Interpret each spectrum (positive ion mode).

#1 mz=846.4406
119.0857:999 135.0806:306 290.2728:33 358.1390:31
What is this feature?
Small ions: 135.0806 C9H11O+, 119.0857 C9H11+. Observed at 5.6 min.

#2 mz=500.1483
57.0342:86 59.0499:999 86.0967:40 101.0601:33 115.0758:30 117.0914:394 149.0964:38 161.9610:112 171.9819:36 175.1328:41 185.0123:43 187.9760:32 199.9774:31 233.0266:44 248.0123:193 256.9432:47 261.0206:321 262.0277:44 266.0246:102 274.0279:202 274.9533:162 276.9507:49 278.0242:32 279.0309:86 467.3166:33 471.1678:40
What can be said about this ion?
Small ions: 117.0914 C6H13O2+, 59.0499 C3H7O+, 57.0342 C3H5O+. Observed at 5.6 min.

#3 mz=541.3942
57.0342:87[C3H5O+] 59.0499:999[C3H7O+] 101.0601:178[C5H9O2+] 117.0911:208[C6H13O2+]
Annotation?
[M+H]+ of C27H56O10, probably PPG (9), CC(O)COC(C)COC(C)COC(C)COC(C)COC(C)COC(C)COC(C)COC(C)CO. Likely class: Organooxygen compounds. Observed at 5.9 min.
Possible structures for C27H56O10 [M+H]+ (probability): 0.71 PPG (9), CC(O)COC(C)COC(C)COC(C)COC(C)COC(C)COC(C)COC(C)COC(C)CO; 0.29 none of these

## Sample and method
Species: Bathymodiolus azoricus
Instrument: Q Exactive
Preparation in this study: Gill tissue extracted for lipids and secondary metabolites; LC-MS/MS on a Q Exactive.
Run details: material: gill tissue
Study: Bathymodiolus comp
